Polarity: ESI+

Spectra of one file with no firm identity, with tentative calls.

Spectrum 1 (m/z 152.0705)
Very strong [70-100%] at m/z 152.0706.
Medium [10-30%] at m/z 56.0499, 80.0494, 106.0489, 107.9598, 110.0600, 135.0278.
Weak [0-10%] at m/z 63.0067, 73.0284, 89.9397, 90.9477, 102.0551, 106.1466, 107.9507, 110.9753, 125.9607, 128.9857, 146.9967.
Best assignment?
The ion is C8H10NO2+.

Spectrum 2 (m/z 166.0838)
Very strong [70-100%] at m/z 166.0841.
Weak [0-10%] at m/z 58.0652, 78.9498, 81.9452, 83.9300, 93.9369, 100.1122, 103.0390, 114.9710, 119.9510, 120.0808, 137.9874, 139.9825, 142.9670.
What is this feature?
Low-mass fragments fit 58.0652 C3H8N+. No formula scored well. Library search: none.

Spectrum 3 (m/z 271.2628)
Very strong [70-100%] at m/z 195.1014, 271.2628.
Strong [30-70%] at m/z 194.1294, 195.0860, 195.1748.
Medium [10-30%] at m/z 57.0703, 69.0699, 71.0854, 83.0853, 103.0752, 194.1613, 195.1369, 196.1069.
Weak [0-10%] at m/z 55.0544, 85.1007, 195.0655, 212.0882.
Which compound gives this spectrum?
Best ion formula, uncertain: C17H35O2+. This spectrum alone may not be enough to confirm it. Some main peaks are unassigned, so the spectrum may be mixed.

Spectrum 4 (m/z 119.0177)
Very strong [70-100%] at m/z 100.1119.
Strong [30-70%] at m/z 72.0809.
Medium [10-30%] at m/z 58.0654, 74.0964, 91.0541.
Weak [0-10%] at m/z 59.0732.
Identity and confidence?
No formula scored well. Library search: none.

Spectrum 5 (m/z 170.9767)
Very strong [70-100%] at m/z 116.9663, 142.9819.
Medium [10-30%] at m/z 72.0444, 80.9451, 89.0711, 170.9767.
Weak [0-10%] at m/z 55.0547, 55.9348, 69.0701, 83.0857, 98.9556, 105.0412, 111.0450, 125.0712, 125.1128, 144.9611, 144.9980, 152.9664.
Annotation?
Reads as inorganic or metal-containing ion.

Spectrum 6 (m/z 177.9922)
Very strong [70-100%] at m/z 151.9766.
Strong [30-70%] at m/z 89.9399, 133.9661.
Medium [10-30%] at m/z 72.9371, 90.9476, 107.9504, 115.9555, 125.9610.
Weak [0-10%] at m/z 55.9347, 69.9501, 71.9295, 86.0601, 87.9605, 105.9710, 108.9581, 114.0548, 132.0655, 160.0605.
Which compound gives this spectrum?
Reads as inorganic or metal-containing ion.

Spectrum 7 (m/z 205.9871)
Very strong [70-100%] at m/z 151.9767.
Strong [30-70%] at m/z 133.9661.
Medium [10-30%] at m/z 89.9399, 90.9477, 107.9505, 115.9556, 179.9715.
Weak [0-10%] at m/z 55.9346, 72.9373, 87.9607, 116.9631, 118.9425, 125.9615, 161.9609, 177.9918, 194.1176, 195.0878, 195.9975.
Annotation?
Reads as inorganic or metal-containing ion.

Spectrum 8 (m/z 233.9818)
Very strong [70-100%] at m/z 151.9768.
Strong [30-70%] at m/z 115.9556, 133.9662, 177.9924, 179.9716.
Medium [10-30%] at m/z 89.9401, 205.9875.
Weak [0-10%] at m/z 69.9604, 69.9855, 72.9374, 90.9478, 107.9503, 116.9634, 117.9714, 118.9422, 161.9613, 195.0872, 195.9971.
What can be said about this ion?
Reads as inorganic or metal-containing ion.

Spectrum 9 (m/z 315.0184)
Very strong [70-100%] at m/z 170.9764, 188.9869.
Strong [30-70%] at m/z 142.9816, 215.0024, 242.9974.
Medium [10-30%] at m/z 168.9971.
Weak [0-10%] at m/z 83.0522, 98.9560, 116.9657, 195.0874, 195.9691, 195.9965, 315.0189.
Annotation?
Reads as inorganic or metal-containing ion.

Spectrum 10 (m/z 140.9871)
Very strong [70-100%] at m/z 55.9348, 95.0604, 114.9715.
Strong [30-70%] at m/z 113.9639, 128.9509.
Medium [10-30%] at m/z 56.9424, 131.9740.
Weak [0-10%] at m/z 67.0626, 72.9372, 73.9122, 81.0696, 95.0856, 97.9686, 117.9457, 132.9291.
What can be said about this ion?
Reads as inorganic or metal-containing ion.

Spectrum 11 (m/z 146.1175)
Very strong [70-100%] at m/z 87.0440 [C4H7O2+].
Strong [30-70%] at m/z 60.0809 [C3H10N+], 146.1175 [C7H16NO2+ (precursor)].
Weak [0-10%] at m/z 55.9346, 57.9540, 61.0844, 65.0386 [C5H5+], 70.0092, 72.9370, 74.0237, 88.0474.
Best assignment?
Tentatively Deoxycarnitine, C[N+](C)(C)CCCC(=O)O (C7H16NO2, [M]+).
Candidates for C7H16NO2 [M]+, with the chance of each: Deoxycarnitine, C[N+](C)(C)CCCC(=O)O (0.66); Acetylcholine, CC(=O)OCC[N+](C)(C)C (0.16); not listed (0.18)

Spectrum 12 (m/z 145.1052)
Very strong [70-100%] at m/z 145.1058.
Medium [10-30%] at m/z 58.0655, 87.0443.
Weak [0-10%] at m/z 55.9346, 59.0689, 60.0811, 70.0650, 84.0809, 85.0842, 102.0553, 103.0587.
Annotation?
Precursor loses C2H4O2 to 85.0842. No formula scored well. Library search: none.

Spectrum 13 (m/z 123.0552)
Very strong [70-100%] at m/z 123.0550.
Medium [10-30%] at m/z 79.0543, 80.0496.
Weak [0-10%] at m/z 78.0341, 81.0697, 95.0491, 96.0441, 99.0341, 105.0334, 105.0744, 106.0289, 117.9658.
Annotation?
The ion is C6H7N2O+.

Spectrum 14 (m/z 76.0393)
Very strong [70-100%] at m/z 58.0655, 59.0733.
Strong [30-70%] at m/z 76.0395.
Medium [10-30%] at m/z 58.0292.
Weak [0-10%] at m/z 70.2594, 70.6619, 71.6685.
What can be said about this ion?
The ion is C2H6NO2+. Some main peaks are unassigned, so the spectrum may be mixed.

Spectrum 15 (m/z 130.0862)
Very strong [70-100%] at m/z 84.0808 [C5H10N+].
Medium [10-30%] at m/z 130.0863 [C6H12NO2+ (precursor)].
Weak [0-10%] at m/z 56.0498, 70.0653, 84.0444, 89.9399.
Best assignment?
Tentatively Pipecolic acid, O=C(O)C1CCCCN1 (C6H11NO2, [M+H]+).
Candidates for C6H11NO2 [M+H]+, with the chance of each: Pipecolic acid, O=C(O)C1CCCCN1 (0.61); not listed (0.39)

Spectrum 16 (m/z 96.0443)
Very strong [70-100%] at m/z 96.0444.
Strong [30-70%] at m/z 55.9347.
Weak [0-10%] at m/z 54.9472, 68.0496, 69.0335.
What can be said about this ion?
Best ion formula, uncertain: C5H6NO+.

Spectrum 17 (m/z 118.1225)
Very strong [70-100%] at m/z 118.1227 [C6H16NO+ (precursor)].
Strong [30-70%] at m/z 59.0732, 72.0809 [C4H10N+], 100.1120 [C6H14N+].
Medium [10-30%] at m/z 58.0654 [C3H8N+], 74.0965 [C4H12N+].
Weak [0-10%] at m/z 55.9347, 72.9371.
What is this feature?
Likely N,N-Diethylethanolamine, CCN(CC)CCO (C6H15NO, [M+H]+). Class: Organonitrogen compounds.
Candidates for C6H15NO [M+H]+, with the chance of each: N,N-Diethylethanolamine, CCN(CC)CCO (0.84); not listed (0.16)

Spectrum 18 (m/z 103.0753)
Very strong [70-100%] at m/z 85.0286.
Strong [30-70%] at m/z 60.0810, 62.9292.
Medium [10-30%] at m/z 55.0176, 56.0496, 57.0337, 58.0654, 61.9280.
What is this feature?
Likely formula C5H10O2 ([M+H]+, ion C5H11O2+). Some main peaks are unassigned, so the spectrum may be mixed.

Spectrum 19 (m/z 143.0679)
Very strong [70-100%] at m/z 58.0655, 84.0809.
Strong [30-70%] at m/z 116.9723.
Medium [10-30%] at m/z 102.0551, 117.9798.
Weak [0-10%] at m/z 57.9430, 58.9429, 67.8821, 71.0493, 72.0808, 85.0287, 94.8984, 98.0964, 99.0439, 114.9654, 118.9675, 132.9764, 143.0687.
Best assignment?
Low-mass fragments fit 102.0551 C4H8NO2+, 85.0287 C4H5O2+. No formula scored well. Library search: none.

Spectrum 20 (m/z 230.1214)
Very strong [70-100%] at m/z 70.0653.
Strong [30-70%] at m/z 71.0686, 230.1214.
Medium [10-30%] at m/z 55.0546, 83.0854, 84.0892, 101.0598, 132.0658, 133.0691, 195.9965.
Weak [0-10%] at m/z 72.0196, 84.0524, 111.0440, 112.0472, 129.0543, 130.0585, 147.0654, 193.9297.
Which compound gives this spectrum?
Low-mass fragments fit 111.0440 C6H7O2+, 101.0598 C5H9O2+, 83.0854 C6H11+, 70.0653 C4H8N+, 55.0546 C4H7+. Often a marker: 70.0653 (proline immonium); isomers are possible. No formula scored well. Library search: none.

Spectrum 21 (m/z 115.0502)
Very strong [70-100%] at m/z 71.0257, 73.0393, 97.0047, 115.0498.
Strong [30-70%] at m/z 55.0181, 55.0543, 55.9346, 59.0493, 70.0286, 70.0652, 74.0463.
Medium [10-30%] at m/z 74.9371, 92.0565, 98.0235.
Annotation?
Likely formula C4H6N2O2 ([M+H]+, ion C4H7N2O2+).

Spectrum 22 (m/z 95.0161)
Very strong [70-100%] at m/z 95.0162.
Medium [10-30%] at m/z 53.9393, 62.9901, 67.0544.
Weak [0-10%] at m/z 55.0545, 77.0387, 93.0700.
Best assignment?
The ion is C2H7O2S+.

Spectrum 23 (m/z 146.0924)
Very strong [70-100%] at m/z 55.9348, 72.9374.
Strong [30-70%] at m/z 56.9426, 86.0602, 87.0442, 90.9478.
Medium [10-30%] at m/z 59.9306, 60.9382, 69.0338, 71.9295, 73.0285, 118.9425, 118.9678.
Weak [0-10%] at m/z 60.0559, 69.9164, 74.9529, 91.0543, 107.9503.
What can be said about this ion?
The ion is C5H12N3O2+. Some main peaks are unassigned, so the spectrum may be mixed.

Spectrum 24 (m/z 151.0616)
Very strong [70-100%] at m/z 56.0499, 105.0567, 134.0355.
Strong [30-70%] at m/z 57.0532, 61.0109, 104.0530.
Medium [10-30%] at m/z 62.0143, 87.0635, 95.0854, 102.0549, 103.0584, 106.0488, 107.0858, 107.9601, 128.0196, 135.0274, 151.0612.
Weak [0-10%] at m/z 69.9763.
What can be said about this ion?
Best ion formula, uncertain: C6H7N4O+. This spectrum alone may not be enough to confirm it.

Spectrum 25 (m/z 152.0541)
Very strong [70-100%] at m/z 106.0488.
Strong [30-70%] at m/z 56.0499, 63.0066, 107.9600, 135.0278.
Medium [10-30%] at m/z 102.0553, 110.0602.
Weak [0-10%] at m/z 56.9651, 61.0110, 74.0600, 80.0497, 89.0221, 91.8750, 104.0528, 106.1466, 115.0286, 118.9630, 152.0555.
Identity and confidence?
Precursor loses NH3 to 135.0278, CH2O2 to 106.0488. Low-mass fragments fit 102.0553 C4H8NO2+, 74.0600 C3H8NO+. No formula scored well. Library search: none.
